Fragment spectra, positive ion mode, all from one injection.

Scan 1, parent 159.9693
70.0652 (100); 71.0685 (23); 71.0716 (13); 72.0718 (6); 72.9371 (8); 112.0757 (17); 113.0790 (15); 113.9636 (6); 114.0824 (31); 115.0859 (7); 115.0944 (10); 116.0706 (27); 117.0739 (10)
No formula scored well. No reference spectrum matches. The spectrum may be mixed. Elutes at 4.3 min. CE 40.

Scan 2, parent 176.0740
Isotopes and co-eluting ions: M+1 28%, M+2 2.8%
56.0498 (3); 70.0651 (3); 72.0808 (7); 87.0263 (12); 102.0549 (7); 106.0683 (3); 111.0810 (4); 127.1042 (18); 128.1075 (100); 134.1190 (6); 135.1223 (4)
By mass alone: 128.1075 C7H14NO+, 102.0549 C4H8NO2+, 72.0808 C4H10N+. No formula scored well. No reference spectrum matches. Elutes at 4.4 min. CE 40.

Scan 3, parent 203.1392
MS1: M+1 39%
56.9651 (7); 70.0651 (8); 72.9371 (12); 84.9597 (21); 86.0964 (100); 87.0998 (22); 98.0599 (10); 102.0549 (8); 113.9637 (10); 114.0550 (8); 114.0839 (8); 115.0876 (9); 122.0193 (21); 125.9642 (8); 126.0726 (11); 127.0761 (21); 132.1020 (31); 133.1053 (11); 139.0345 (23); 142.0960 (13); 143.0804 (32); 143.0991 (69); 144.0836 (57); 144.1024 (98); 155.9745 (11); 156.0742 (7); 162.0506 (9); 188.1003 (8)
By mass alone: 144.1024 C7H14NO2+, 132.1020 C6H14NO2+, 114.0550 C5H8NO2+, 102.0549 C4H8NO2+, 98.0599 C5H8NO+, 86.0964 C5H12N+, 70.0651 C4H8N+. Possible markers: 86.0964 (leucine or isoleucine immonium). No formula scored well. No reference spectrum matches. Elutes at 4.3 min. CE 40.

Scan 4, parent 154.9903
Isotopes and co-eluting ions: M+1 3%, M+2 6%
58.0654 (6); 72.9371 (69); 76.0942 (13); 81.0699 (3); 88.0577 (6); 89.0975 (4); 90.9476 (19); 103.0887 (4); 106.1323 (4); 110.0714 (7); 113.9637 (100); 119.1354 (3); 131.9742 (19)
Likely inorganic or metal-containing ion. Confidence 0.80. Elutes at 4.4 min. CE 40.

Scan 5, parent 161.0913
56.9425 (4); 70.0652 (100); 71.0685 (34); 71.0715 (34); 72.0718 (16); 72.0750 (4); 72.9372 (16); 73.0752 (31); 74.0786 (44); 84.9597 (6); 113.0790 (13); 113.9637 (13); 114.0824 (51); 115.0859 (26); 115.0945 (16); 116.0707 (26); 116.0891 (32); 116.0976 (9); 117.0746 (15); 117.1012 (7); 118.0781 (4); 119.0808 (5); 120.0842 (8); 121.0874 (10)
By mass alone: 116.0707 C5H10NO2+, 70.0652 C4H8N+. Possible markers: 70.0652 (proline immonium). No formula scored well. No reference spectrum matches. The spectrum may be mixed. Elutes at 4.3 min. CE 40.

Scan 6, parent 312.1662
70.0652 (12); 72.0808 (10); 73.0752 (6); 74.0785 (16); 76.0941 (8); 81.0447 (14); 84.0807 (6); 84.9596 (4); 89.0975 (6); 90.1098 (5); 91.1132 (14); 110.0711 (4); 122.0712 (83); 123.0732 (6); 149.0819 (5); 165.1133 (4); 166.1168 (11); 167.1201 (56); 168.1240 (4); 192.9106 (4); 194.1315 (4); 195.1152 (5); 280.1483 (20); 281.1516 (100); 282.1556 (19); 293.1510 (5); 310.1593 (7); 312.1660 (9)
By mass alone: 149.0819 C7H9N4+, 122.0712 C6H8N3+, 84.0807 C5H10N+, 81.0447 C4H5N2+, 72.0808 C4H10N+, 70.0652 C4H8N+. No formula scored well. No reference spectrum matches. Elutes at 4.4 min. CE 40.

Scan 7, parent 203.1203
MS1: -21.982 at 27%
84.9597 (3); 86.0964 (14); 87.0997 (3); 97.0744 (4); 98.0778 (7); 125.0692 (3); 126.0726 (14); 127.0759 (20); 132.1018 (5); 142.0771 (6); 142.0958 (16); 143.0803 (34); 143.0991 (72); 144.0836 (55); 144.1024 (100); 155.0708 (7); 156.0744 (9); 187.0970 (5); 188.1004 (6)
Mass differences fit C2H4O2 to 143.0991. By mass alone: 86.0964 C5H12N+. No formula scored well. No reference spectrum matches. Elutes at 4.3 min. CE 40.

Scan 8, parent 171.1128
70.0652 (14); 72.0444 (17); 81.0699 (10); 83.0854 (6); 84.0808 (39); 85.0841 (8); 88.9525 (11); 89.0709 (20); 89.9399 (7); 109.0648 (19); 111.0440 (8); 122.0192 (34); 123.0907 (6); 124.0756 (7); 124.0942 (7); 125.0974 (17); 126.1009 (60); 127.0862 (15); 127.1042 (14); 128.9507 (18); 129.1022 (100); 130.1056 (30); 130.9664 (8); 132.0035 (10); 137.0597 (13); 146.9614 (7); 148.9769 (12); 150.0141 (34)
Mass differences fit C2H2O to 129.1022. By mass alone: 129.1022 C6H13N2O+, 127.0862 C6H11N2O+, 124.0756 C7H10NO+, 111.0440 C6H7O2+, 109.0648 C7H9O+, 89.0709 C3H9N2O+, 84.0808 C5H10N+, 83.0854 C6H11+, 81.0699 C6H9+, 72.0444 C3H6NO+, 70.0652 C4H8N+. Possible markers: 84.0808 (lysine or pipecolate immonium). No formula scored well. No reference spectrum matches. The spectrum may be mixed. Elutes at 4.4 min. CE 40.

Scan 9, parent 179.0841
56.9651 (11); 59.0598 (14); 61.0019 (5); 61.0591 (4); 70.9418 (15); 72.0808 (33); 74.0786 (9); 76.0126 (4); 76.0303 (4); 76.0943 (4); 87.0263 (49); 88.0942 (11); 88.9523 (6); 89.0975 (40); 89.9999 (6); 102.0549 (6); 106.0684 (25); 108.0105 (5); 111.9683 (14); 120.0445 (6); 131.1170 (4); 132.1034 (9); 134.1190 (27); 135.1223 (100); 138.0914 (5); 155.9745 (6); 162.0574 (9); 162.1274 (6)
By mass alone: 102.0549 C4H8NO2+, 72.0808 C4H10N+. No formula scored well. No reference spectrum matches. The spectrum may be mixed. Elutes at 4.4 min. CE 40.

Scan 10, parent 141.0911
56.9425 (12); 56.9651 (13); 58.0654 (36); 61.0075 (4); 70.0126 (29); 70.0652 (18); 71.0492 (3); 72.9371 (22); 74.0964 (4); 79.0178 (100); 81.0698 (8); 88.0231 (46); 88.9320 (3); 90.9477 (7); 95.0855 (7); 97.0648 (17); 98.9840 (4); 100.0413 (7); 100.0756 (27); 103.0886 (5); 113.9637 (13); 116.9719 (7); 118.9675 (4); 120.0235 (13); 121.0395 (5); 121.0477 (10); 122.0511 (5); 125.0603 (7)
By mass alone: 100.0756 C5H10NO+, 97.0648 C6H9O+, 95.0855 C7H11+, 81.0698 C6H9+, 70.0652 C4H8N+. Possible markers: 70.0652 (proline immonium). No formula scored well. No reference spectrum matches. The spectrum may be mixed. Elutes at 4.4 min. CE 40.

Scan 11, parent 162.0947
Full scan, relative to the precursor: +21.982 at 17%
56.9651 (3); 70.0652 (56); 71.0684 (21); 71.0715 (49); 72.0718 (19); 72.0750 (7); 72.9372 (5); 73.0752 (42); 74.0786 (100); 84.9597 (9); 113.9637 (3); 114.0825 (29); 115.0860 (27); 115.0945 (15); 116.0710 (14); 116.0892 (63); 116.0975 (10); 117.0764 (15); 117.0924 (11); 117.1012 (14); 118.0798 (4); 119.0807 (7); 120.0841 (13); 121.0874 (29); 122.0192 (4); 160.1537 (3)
Mass differences fit C2H2O to 120.0841, CH2O2 to 116.0892. By mass alone: 70.0652 C4H8N+. Possible markers: 70.0652 (proline immonium). No formula scored well. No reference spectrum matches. Elutes at 4.4 min. CE 40.

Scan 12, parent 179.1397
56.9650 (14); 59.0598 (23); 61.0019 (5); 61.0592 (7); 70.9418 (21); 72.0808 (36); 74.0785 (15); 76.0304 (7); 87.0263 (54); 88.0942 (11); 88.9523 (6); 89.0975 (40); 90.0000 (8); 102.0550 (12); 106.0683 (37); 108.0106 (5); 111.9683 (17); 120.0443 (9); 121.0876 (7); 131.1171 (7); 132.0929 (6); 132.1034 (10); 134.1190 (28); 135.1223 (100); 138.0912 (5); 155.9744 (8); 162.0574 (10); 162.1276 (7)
By mass alone: 72.0808 C4H10N+. No formula scored well. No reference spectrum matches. The spectrum may be mixed. Elutes at 4.4 min. CE 40.

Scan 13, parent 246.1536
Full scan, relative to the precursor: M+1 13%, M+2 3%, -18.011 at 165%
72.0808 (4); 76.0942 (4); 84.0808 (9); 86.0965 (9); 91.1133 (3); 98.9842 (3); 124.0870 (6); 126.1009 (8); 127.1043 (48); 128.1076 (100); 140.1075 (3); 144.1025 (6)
By mass alone: 86.0965 C5H12N+, 84.0808 C5H10N+. No formula scored well. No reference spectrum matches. Elutes at 4.3 min. CE 40.

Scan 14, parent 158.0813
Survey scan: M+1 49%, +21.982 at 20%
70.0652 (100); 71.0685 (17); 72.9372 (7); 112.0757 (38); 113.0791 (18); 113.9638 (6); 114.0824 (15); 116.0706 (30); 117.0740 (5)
Mass differences fit C2H2O to 116.0706, CH2O2 to 112.0757. By mass alone: 116.0706 C5H10NO2+, 112.0757 C6H10NO+, 70.0652 C4H8N+. Possible markers: 70.0652 (proline immonium). No formula scored well. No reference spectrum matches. Elutes at 4.3 min. CE 40.

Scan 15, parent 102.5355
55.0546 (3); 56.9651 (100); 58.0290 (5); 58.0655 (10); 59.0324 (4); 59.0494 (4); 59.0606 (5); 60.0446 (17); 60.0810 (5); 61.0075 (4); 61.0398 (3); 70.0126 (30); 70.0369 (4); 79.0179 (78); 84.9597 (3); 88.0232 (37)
No formula scored well. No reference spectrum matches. The spectrum may be mixed. Elutes at 4.3 min. CE 40.

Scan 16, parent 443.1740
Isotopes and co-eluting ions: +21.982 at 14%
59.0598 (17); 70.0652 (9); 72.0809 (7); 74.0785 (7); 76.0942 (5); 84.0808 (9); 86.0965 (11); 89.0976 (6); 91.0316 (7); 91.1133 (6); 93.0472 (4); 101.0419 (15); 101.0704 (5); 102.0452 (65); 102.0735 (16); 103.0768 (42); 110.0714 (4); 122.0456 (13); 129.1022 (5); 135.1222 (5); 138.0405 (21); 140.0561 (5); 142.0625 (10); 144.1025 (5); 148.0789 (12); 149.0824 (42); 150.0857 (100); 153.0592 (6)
By mass alone: 149.0824 C7H9N4+, 86.0965 C5H12N+, 84.0808 C5H10N+, 72.0809 C4H10N+, 70.0652 C4H8N+. No formula scored well. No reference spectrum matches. Elutes at 4.3 min. CE 40.

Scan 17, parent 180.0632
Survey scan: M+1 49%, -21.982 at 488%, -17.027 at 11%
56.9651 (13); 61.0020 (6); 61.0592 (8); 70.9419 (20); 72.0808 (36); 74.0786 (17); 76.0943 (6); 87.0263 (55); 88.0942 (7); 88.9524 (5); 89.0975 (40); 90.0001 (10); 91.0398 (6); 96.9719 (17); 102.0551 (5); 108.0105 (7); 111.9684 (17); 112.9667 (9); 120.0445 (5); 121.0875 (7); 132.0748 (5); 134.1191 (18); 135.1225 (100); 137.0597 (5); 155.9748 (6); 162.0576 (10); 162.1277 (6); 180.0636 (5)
By mass alone: 72.0808 C4H10N+. No formula scored well. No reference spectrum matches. Elutes at 4.3 min. CE 40.

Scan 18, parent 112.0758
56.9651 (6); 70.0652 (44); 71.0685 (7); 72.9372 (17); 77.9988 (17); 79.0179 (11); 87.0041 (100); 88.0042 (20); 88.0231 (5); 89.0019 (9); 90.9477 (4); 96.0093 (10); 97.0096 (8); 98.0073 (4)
Mass differences fit C2H2O to 70.0652. By mass alone: 70.0652 C4H8N+. Possible markers: 70.0652 (proline immonium). No formula scored well. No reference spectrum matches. The spectrum may be mixed. Elutes at 4.3 min. CE 40.

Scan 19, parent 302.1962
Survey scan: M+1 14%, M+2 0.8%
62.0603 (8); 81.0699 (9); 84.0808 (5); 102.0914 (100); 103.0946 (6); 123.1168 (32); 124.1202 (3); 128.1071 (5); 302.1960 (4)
Tentatively CC1(C)CC(OC(=O)CCC(=O)O)CC(C)(C)N1CCO (C15H27NO5, [M+H]+). Confidence 0.65. Elutes at 4.3 min. CE 40.
Assigned peaks: 302.1960: C15H28NO5+ precursor | 128.1071: C7H14NO+ (C8H14O4 lost) | 123.1168: C9H15+ (C6H13NO5 lost) | 102.0914: C5H12NO+ | 84.0808: C5H10N+ | 81.0699: C6H9+ | 62.0603: C2H8NO+
Chance of each structure for C15H27NO5 [M+H]+: CC1(C)CC(OC(=O)CCC(=O)O)CC(C)(C)N1CCO: 0.65 | CC1(C)CC(O)CC(C)(C)N1CCOC(=O)CCC(=O)O: 0.05 | CCON1C(C)(C)CC(OC(=O)CCC(=O)O)CC1(C)C: 0.04 | CC(O)N1C(C)(C)CC(OC(=O)CCC(=O)O)CC1(C)C: 0.03 | not listed: 0.23

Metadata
Organism: Caenorhabditis elegans
Treatment: heat shock
Extract: Unfractionated
Method: positive mode
Title: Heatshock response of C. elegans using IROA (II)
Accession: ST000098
